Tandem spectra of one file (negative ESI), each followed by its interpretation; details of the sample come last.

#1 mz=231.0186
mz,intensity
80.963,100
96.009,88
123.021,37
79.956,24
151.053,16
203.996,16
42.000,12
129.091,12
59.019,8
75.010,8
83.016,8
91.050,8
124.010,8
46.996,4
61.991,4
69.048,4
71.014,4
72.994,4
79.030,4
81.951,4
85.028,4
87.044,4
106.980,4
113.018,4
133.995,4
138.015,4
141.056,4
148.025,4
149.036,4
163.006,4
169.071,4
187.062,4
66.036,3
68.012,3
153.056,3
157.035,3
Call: Mass differences fit HPO3 to 151.053. By mass alone: 83.016 C4H3O2-, 75.010 C2H3O3-. Retention 1.6 min.

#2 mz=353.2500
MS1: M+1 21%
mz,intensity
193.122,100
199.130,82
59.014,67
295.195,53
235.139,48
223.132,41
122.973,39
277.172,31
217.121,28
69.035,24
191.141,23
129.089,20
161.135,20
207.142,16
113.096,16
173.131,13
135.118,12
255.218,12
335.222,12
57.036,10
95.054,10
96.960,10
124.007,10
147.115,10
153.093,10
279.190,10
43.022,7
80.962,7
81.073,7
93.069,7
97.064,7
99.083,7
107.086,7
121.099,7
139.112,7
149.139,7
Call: By mass alone: 161.135 C12H17-, 59.014 C2H3O2-, 57.036 C3H5O-. Retention 1.6 min.

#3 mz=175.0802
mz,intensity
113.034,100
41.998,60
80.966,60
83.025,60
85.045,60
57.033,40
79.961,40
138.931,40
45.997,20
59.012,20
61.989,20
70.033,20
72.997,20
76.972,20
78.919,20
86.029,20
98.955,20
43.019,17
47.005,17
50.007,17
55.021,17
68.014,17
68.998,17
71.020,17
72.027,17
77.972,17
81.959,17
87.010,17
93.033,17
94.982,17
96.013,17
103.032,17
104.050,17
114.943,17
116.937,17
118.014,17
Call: By mass alone: 57.033 C3H5O-, 43.019 C2H3O-. Retention 1.6 min.

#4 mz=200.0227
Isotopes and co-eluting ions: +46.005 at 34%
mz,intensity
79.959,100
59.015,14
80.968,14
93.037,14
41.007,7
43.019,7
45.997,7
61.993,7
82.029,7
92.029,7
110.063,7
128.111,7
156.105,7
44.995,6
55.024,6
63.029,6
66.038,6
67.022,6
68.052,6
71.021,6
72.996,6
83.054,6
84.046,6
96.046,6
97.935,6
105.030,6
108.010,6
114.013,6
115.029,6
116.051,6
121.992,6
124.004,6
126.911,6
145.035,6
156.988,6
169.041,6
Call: By mass alone: 68.052 C4H6N-, 59.015 C2H3O2-, 43.019 C2H3O-. Candidate ion formulas, none certain: C4H10NO6S-, score 0.33. Retention 1.6 min.

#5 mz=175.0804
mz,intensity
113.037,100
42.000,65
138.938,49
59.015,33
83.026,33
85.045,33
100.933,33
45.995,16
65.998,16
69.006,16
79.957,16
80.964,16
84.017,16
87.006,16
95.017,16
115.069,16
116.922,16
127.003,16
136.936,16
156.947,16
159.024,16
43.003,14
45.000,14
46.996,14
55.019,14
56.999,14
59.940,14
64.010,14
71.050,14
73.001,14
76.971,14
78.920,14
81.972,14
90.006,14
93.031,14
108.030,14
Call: Mass differences fit C3H9NO2 to 84.017. By mass alone: 59.015 C2H3O2-, 56.999 C2HO2-, 55.019 C3H3O-. Retention 1.6 min.

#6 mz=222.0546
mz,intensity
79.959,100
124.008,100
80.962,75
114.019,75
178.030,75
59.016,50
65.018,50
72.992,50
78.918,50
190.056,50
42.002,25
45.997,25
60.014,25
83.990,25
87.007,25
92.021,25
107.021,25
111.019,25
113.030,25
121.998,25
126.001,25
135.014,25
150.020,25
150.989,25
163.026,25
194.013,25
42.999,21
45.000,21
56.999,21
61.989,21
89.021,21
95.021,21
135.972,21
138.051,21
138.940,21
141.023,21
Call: By mass alone: 114.019 C4H4NO3-, 72.992 C2HO3-, 59.016 C2H3O2-, 56.999 C2HO2-. Retention 1.6 min.

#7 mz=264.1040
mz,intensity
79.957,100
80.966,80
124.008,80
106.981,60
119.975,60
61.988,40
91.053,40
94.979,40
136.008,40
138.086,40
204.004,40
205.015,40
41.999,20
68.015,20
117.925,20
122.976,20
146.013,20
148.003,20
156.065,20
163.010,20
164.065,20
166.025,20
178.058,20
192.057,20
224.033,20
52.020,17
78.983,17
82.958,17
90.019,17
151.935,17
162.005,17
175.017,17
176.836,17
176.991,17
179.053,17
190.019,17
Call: By mass alone: 68.015 C3H2NO-, 52.020 C3H2N-. Retention 1.6 min.

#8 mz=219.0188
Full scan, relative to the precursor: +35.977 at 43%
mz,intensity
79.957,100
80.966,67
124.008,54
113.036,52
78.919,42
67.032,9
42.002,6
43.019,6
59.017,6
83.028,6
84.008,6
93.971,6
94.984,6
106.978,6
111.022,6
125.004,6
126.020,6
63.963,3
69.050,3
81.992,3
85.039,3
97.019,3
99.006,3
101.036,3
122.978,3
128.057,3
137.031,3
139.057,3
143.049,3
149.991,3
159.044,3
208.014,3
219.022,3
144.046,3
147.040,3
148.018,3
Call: C5H7N4O4S-; most likely C5H8N4O4S as [M-H]-. No structure assigned. Retention 1.6 min.
Possible structures for C5H8N4O4S [M-H]- (probability): O=C(NCCS(=O)(=O)O)c1cn[nH]n1 (in silico): 8%; O=C(NCCS(=O)(=O)O)c1ncn[nH]1 (in silico): 4%; none of these: 88%
Fragment ions: m/z 43.019 C2H3O-; m/z 67.032 C3H3N2-; m/z 80.966 HO3S-; m/z 111.022 C4H3N2O2-; m/z 113.036 C4H5N2O2-; m/z 124.008 C2H6NO3S- loss of C3HN3O; m/z 219.022 C5H7N4O4S- precursor

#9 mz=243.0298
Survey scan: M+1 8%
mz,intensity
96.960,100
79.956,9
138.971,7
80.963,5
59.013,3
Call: Likely inorganic or metal-containing ion. Retention 1.7 min.

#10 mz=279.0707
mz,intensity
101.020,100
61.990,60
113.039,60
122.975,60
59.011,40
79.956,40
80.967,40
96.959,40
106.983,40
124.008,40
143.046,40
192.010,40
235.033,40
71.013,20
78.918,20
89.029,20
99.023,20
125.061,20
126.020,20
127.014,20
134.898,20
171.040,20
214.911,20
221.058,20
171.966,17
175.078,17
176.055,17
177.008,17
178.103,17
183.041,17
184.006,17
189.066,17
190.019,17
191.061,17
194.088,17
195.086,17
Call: By mass alone: 143.046 C5H7N2O3-, 71.013 C3H3O2-. Retention 1.7 min.

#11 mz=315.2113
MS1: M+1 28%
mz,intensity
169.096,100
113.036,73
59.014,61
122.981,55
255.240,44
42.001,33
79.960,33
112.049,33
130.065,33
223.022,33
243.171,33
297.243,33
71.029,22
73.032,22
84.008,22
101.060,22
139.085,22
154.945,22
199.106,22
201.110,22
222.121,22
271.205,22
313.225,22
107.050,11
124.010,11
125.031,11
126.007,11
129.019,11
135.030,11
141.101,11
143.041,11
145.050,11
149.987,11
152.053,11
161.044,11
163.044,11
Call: By mass alone: 84.008 C3H2NO2-, 59.014 C2H3O2-. Retention 1.7 min.

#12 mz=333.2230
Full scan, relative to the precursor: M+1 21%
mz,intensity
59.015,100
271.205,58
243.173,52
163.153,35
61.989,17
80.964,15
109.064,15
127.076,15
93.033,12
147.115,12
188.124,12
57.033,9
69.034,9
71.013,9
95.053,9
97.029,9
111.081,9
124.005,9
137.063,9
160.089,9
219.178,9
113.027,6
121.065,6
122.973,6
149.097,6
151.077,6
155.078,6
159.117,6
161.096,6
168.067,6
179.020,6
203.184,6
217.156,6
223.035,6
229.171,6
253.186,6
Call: By mass alone: 113.027 C5H5O3-, 71.013 C3H3O2-, 59.015 C2H3O2-. Retention 1.7 min.

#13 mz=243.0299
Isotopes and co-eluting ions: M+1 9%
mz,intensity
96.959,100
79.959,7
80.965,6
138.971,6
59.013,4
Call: Likely inorganic or metal-containing ion. Retention 1.7 min.

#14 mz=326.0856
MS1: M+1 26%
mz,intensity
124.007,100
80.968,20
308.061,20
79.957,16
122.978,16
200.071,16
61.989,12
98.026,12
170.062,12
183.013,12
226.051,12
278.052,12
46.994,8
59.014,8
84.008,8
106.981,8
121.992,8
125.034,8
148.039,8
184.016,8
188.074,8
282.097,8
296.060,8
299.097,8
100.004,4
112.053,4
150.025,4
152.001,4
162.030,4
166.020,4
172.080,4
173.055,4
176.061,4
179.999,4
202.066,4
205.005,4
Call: By mass alone: 98.026 C4H4NO2-, 84.008 C3H2NO2-, 59.014 C2H3O2-. Retention 1.7 min.

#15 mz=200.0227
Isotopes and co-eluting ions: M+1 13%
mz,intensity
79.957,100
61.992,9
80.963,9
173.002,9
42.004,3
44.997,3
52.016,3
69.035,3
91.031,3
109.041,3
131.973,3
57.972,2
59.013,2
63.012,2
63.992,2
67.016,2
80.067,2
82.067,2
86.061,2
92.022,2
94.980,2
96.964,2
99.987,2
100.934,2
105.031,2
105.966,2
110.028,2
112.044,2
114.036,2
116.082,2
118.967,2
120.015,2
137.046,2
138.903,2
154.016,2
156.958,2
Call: Candidate ion formulas, none certain: C4H10NO6S-, score 0.13. Retention 1.7 min.

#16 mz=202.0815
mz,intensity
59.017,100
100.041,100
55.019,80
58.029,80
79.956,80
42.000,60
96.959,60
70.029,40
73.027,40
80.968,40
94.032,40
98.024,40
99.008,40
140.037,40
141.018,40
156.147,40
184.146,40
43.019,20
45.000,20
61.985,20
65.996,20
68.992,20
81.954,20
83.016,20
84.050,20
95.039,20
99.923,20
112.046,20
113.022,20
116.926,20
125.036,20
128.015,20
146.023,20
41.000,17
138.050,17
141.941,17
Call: By mass alone: 58.029 C2H4NO-, 55.019 C3H3O-, 43.019 C2H3O-. Retention 1.7 min.

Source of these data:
Source: Haliotis discus hannai
Mass spectrometer: ABI Sciex 5600 TripleTOF
Preparation in this study: Hepatopancreas of three pooled abalones ground in liquid nitrogen, extracted with methanol:acetonitrile:water 2:2:1, dried and reconstituted; HILIC UHPLC (BEH Amide) on TripleTOF 6600, positive and negative mode.
Sample metadata: acclimation: 30 °C for 62 days; method: negative ion mode, HILIC; material: hepatopancreas; treatment: 31 °C acute heat for 3 hours; heat exposure: group H exposure to 31°C for 3hours
Dataset: Metabolomics Adaptation of Juvenile Pacific Abalone Haliotis discus hannai to Heat Stress
Accession: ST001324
